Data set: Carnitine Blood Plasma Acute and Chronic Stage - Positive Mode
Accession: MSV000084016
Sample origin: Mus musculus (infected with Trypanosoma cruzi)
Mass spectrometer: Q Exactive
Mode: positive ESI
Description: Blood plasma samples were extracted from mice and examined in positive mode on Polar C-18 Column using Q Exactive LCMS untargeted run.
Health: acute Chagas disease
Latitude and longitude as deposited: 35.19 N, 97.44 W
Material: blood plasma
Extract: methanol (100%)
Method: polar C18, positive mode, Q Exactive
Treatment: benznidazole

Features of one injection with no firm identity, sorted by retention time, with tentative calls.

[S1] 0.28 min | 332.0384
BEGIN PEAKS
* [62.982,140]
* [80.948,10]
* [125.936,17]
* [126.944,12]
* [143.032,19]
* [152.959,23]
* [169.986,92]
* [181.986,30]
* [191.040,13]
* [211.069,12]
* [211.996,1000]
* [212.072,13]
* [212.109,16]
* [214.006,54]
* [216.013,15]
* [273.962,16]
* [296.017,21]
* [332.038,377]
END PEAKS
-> Tentative formulas, best first: C9H19NO6PS2+ (69% of fragment height).

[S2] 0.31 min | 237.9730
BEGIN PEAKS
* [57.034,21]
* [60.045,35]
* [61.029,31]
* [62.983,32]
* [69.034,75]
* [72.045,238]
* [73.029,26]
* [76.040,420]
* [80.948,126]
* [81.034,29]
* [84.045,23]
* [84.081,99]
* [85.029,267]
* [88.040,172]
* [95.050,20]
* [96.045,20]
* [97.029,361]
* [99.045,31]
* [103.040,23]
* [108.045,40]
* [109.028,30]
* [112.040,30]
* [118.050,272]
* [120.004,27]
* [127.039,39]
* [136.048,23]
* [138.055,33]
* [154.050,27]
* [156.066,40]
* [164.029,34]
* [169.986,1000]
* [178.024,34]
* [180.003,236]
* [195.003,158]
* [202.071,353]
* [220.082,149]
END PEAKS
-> Unassigned.

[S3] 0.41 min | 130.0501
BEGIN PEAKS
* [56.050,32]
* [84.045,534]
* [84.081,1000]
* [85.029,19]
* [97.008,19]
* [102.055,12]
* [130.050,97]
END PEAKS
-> The ion is C5H8NO3+. Much of the strong signal is not assigned to this ion.

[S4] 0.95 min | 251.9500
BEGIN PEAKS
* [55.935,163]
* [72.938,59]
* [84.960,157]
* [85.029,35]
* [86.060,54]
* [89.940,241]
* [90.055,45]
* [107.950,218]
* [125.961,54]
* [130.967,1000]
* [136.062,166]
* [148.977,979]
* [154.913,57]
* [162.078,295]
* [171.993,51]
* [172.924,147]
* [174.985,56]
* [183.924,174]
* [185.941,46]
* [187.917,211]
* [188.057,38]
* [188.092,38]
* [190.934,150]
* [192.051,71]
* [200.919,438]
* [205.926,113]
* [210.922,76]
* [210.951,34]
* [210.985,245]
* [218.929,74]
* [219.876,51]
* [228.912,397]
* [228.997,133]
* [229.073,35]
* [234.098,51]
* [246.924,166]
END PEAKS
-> Likely inorganic or metal-containing ion.

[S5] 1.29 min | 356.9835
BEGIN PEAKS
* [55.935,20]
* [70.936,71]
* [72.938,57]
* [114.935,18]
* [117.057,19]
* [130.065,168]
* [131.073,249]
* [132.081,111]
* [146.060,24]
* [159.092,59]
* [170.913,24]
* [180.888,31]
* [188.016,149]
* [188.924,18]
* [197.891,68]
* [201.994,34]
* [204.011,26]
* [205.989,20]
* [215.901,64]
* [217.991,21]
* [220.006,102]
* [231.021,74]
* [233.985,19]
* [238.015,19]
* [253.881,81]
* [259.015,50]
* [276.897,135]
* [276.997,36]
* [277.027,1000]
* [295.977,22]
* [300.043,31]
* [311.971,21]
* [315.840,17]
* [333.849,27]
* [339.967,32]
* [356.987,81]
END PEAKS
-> Reads as iron adduct ion (FeC11H13N2O6S+).

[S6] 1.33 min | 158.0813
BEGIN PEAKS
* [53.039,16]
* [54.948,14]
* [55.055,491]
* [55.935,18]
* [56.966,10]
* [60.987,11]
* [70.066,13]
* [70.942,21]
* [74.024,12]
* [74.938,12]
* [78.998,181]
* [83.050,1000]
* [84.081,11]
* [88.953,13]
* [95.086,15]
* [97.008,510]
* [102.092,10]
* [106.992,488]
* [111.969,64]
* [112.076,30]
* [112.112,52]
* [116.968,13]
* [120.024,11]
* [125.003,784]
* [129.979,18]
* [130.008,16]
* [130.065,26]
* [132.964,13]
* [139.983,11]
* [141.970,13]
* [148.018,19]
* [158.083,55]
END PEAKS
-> Ion formula probably C7H12NO3+. The call may need more than this one scan. Much of the strong signal is not assigned to this ion.

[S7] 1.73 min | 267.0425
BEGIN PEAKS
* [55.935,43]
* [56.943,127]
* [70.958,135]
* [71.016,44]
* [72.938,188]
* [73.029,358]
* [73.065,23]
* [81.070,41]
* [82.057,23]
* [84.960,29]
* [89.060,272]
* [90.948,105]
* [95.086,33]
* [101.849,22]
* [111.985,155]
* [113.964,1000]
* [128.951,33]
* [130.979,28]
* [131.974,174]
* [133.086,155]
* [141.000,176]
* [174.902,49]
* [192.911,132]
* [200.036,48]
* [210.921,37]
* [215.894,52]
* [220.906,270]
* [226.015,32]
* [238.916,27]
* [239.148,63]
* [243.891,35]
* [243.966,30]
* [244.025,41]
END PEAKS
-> Likely inorganic or metal-containing ion.

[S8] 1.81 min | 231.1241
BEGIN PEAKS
* [55.935,74]
* [69.045,27]
* [84.056,25]
* [84.960,26]
* [88.969,19]
* [90.948,17]
* [91.055,116] = C7H7+
* [96.056,411] = C4H6N3+
* [100.076,29]
* [113.964,18]
* [124.051,1000] = C5H6N3O+
* [128.951,127]
* [135.946,29]
* [146.961,52]
* [158.961,29]
* [161.961,73]
* [179.971,34]
* [207.967,20]
* [214.144,33]
* [231.124,674] = C12H15N4O+ precursor
END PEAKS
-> Ion C12H15N4O+, likely [M+H]+ of C12H14N4O; structure open.
Chance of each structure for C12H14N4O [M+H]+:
- 15% 2-(2-aminoimidazol-1-yl)-N-benzylacetamide, Nc1nccn1CC(=O)NCc1ccccc1
- 85% none of these

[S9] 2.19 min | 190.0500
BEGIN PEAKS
* [55.055,30]
* [72.081,537]
* [72.938,14]
* [79.949,11]
* [90.948,19]
* [107.906,19]
* [113.964,14]
* [115.970,23]
* [116.050,17]
* [118.086,31]
* [121.966,23]
* [122.020,11]
* [123.959,28]
* [130.966,18]
* [132.965,50]
* [138.986,22]
* [141.970,75]
* [144.102,379]
* [146.975,12]
* [148.977,68]
* [162.055,1000] = C9H8NO2+ (CO lost)
* [164.986,10]
* [166.943,21]
* [166.987,51]
* [190.050,539] = C10H8NO3+ precursor
END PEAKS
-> Ion C10H8NO3+, likely [M+H]+ of C10H7NO3; structure open. A better scan would help confirm this.
Chance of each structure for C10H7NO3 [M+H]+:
- 30% Kynurenic acid, O=C(O)c1cc(=O)c2ccccc2[nH]1
- 5% 8-hydroxy-2-quinolinecarboxylic acid, O=C(O)c1ccc2cccc(O)c2n1
- 65% none of these

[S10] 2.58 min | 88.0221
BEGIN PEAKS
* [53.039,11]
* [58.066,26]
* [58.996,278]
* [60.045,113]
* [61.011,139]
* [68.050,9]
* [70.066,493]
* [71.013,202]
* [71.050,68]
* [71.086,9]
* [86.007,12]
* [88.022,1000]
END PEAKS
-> Mass differences fit HCN to 61.011.

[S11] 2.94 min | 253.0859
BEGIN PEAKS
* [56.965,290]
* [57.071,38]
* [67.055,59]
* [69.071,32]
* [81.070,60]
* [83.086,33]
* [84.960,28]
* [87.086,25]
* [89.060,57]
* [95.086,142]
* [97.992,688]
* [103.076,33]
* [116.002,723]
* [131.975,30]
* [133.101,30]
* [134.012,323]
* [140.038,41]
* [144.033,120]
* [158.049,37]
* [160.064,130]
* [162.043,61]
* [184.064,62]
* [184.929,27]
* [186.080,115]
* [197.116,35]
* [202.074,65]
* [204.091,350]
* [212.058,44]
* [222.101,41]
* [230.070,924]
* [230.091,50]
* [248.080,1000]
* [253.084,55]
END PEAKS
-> Reads as calcium adduct ion (CaC10H17N2O3+).

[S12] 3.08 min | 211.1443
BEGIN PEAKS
* [55.055,99] = C4H7+
* [55.935,69]
* [56.966,234]
* [57.071,230] = C4H9+
* [67.055,285] = C5H7+
* [69.070,278] = C5H9+
* [70.066,549] = C4H8N+
* [71.050,265] = C4H7O+
* [79.054,69] = C6H7+
* [81.070,207] = C6H9+
* [83.086,75] = C6H11+
* [84.960,68]
* [86.097,519] = C5H12N+
* [89.940,108]
* [91.055,65] = C7H7+
* [93.070,95] = C7H9+
* [95.086,361] = C7H11+
* [98.061,100] = C5H8NO+
* [105.070,81] = C8H9+
* [109.101,249] = C8H13+
* [128.951,173]
* [130.967,263]
* [132.965,110]
* [133.101,211] = C10H13+ (CH6N2O2 lost)
* [141.970,112]
* [146.975,79]
* [148.978,412]
* [155.980,88]
* [164.986,85]
* [175.111,72]
* [183.149,88]
* [187.917,711]
* [187.966,90]
* [193.122,106]
* [205.927,431]
* [211.145,1000] = C11H19N2O2+ precursor
END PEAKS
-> The ion is C11H19N2O2+.

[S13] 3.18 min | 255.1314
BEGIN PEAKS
* [55.055,222] = C4H7+
* [55.935,301]
* [57.071,300] = C4H9+
* [67.055,200] = C5H7+
* [69.070,233] = C5H9+
* [71.086,56] = C5H11+
* [81.070,242] = C6H9+
* [83.022,58]
* [83.086,102] = C6H11+
* [84.960,60]
* [93.070,109] = C7H9+
* [95.086,219] = C7H11+
* [97.065,88] = C6H9O+
* [107.086,96] = C8H11+
* [109.101,101] = C8H13+
* [111.080,55] = C7H11O+
* [121.102,75] = C9H13+
* [123.117,51] = C9H15+
* [125.000,82]
* [136.896,55]
* [139.111,63] = C9H15O+
* [149.133,93]
* [167.143,51]
* [183.912,271]
* [185.929,61]
* [195.099,1000] = C9H16NaO3+ (CH4N2O lost)
* [195.139,221]
* [201.922,246]
* [203.937,210]
* [208.883,71]
* [208.944,53]
* [213.923,690]
* [219.211,74]
* [226.954,53]
* [231.933,192]
* [236.938,212]
END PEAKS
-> [M+Na]+ of C10H20N2O4; best candidate, uncertain: Mebutamate, CCC(C)C(C)(COC(N)=O)COC(N)=O.

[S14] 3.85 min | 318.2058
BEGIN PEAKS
* [78.105,24]
* [84.960,29]
* [108.063,21]
* [112.883,19]
* [113.954,24]
* [144.082,24]
* [152.072,23]
* [160.112,96] = C11H14N+
* [172.112,26]
* [174.128,95] = C12H16N+
* [184.113,21]
* [186.128,32] = C13H16N+
* [188.822,21]
* [198.127,51]
* [208.883,27]
* [212.143,86] = C15H18N+
* [254.190,433] = C18H24N+ (CH2O2 + H2O lost)
* [256.206,38] = C18H26N+ (CH2O3 lost)
* [282.185,30] = C19H24NO+ (2 H2O lost)
* [300.195,654]
* [318.206,1000] = C19H28NO3+ precursor
END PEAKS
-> The ion is C19H28NO3+.

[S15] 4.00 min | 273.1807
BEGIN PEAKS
* [55.055,19]
* [55.935,22]
* [56.050,81] = C3H6N+
* [61.890,21]
* [67.055,103] = C5H7+
* [70.029,32]
* [79.055,20]
* [81.071,103] = C6H9+
* [84.960,22]
* [86.097,23]
* [90.056,17]
* [91.054,35]
* [93.070,32]
* [95.086,21]
* [105.070,23]
* [109.101,17]
* [133.101,26]
* [151.112,24]
* [168.138,529] = C10H18NO+
* [170.898,20]
* [177.091,32]
* [186.148,75] = C10H20NO2+ (C3H5NO2 lost)
* [194.154,85] = C12H20NO+ (CH5NO3 lost)
* [208.954,27]
* [212.165,23]
* [228.159,33]
* [237.160,1000] = C13H21N2O2+ (2 H2O lost)
* [237.184,38]
* [249.925,36]
* [255.170,599] = C13H23N2O3+ (H2O lost)
END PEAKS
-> Ion formula probably C13H25N2O4+. The call may need more than this one scan.
Chance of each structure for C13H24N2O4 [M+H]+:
- 39% N-octanoylglutamine, CCCCCCCC(=O)NC(CCC(N)=O)C(=O)O
- 61% none of these

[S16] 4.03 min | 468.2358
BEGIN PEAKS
* [60.081,135] = C3H10N+
* [71.074,56]
* [81.070,24]
* [86.097,390] = C5H12N+
* [89.060,10]
* [91.055,10]
* [98.984,18]
* [104.107,898] = C5H14NO+
* [125.000,233] = C2H6O4P+
* [147.117,16]
* [163.015,11]
* [177.114,11]
* [184.073,1000] = C5H15NO4P+
* [300.180,10]
* [390.781,11]
* [450.226,84] = C20H37NO8P+ (H2O lost)
* [468.235,426] = C20H39NO9P+ precursor
END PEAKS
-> Tentatively the lipid LPC 12:2;O2 (C20H38NO9P, [M+H]+).
